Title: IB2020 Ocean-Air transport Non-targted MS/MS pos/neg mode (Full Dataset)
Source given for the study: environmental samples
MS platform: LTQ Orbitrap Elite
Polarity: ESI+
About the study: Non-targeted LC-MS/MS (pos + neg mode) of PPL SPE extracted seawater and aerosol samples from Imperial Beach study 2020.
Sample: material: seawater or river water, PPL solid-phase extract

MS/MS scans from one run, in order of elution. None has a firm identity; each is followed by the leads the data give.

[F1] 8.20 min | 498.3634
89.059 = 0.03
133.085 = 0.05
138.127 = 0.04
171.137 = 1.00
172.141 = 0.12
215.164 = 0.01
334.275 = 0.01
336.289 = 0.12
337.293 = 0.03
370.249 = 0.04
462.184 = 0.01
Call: Tentative composition C24H52NO9+. This ion alone may not settle the call.
Peaks:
  133.085 C6H13O3+
  138.127 C9H16N+
  171.137 C10H19O2+
  336.289 C21H38NO2+ (loss of C3H14O7)

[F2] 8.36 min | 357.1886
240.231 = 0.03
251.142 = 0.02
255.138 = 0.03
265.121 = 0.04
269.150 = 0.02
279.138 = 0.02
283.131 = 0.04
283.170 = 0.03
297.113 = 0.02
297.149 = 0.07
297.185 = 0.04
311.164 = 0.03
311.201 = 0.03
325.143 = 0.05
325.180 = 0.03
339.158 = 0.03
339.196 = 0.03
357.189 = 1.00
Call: Probably not a sample metabolite as such: calcium adduct ion, CaC16H33N2O2S+.

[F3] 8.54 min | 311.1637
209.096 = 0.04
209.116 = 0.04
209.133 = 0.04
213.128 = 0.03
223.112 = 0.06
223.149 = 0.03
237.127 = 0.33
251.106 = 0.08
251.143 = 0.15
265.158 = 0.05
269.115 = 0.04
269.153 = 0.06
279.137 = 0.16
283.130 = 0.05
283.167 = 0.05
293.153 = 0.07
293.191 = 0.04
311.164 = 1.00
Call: Composition C20H23O3+; not identified further.

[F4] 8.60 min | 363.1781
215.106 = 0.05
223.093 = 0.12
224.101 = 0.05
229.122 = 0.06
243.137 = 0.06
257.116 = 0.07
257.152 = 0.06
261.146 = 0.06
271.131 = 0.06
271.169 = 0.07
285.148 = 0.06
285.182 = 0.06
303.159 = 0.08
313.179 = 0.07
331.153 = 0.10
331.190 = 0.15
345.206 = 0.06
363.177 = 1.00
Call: Tentative composition C18H28NaO6+. A better scan would help confirm this.

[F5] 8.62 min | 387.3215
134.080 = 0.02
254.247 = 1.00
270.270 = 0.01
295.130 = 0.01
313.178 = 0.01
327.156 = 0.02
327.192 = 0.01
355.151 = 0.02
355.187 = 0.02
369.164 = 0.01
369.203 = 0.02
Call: C21H43N2O4+; most likely C21H42N2O4 as [M+H]+. No structure assigned.
Peaks:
  254.247 C16H32NO+ (loss of C5H11NO3)
Possible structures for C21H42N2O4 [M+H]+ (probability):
  CCCCCCCCCCCCCC(=O)NCCN(CCO)CCC(=O)O (0.08)
  CCCCCCCCCCCCCC(=O)NCCN(CCO)C(C)C(=O)O (0.03)
  other (0.89)

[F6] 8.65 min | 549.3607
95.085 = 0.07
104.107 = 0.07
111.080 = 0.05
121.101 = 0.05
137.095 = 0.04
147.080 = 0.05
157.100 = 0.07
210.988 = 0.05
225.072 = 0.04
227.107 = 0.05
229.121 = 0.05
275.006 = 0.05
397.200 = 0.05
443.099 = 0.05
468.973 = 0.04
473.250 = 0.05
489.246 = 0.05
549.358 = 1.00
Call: Composition C26H54NaO10+; not identified further. This ion alone may not settle the call.

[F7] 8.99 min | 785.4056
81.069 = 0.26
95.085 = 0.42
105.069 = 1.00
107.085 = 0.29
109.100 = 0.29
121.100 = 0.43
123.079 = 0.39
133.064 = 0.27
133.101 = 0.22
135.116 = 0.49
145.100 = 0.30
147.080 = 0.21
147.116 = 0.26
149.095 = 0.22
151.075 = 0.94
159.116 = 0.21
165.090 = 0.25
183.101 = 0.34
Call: Low-mass fragments fit 159.116 C12H15+, 151.075 C9H11O2+, 149.095 C10H13O+, 147.116 C11H15+, 145.100 C11H13+, 135.116 C10H15+, 133.101 C10H13+, 123.079 C8H11O+, 121.100 C9H13+, 109.100 C8H13+, 107.085 C8H11+, 105.069 C8H9+, 95.085 C7H11+, 81.069 C6H9+.

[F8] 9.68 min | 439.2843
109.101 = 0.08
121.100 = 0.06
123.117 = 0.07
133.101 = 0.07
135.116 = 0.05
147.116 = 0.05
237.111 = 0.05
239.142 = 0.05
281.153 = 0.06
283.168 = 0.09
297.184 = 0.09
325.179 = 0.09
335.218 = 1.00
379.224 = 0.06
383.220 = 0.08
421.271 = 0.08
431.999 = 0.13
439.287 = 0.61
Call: Low-mass fragments fit 135.116 C10H15+, 133.101 C10H13+, 121.100 C9H13+, 109.101 C8H13+.

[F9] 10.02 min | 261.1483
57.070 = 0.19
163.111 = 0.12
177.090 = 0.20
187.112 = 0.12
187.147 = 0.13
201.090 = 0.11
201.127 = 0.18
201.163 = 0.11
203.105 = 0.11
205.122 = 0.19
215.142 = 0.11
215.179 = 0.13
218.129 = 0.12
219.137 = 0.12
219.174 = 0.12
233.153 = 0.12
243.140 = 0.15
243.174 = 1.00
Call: Composition C16H21O3+; not identified further.
Peaks:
  57.070 C4H9+
  163.111 C11H15O+ (loss of C5H6O2)
  177.090 C11H13O2+ (loss of C5H8O)
  187.112 C13H15O+ (loss of C3H6O2)
  187.147 C14H19+ (loss of C2H2O3)
  201.090 C13H13O2+ (loss of C3H8O)
  201.127 C14H17O+ (loss of C2H4O2)
  203.105 C13H15O2+ (loss of C3H6O)
  205.122 C13H17O2+ (loss of C3H4O)
  215.142 C15H19O+ (loss of CH2O2)
  218.129 C14H18O2+•
  219.137 C14H19O2+ (loss of C2H2O)
  233.153 C15H21O2+ (loss of CO)

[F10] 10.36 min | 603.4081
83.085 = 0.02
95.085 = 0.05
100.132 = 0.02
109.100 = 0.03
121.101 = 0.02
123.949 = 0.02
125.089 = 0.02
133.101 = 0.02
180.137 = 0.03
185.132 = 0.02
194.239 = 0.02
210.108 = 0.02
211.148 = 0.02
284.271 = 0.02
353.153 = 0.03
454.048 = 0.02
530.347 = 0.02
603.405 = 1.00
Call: Composition C30H60NaO10+; not identified further. This ion alone may not settle the call.

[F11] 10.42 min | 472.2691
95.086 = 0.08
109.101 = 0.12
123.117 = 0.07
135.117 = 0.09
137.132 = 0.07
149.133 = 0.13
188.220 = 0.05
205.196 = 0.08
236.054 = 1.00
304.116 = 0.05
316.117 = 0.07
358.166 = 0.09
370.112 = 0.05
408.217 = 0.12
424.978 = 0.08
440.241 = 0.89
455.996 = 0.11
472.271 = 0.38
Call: Tentative composition C27H38NO6+. This ion alone may not settle the call.
Peaks:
  95.086 C7H11+
  109.101 C8H13+
  123.117 C9H15+
  135.117 C10H15+
  137.132 C10H17+
  149.133 C11H17+
  236.054 C11H10NO5+
  304.116 C16H18NO5+ (loss of C11H20O)
  316.117 C17H18NO5+ (loss of C10H20O)
  440.241 C26H34NO5+ (loss of CH4O)
  472.271 C27H38NO6+ precursor

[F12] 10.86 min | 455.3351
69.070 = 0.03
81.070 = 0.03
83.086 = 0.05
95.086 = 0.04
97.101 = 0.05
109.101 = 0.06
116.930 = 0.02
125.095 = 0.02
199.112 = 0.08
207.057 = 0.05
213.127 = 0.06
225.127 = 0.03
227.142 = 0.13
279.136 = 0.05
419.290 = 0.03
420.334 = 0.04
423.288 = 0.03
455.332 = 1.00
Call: Low-mass fragments fit 125.095 C8H13O+, 109.101 C8H13+, 97.101 C7H13+, 81.070 C6H9+, 69.070 C5H9+.

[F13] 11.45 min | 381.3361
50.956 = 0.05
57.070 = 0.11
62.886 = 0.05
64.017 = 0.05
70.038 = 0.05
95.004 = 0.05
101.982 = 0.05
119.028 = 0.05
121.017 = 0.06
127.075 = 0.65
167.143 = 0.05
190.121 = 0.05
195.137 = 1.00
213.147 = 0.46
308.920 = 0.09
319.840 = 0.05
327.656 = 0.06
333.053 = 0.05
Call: Formula candidates: C24H45O3+ (46% of fragment height). If C24H45O3+: fragments: 213.147 C12H21O3+, 195.137 C12H19O2+, 167.143 C11H19O+, 127.075 C7H11O2+, 57.070 C4H9+.
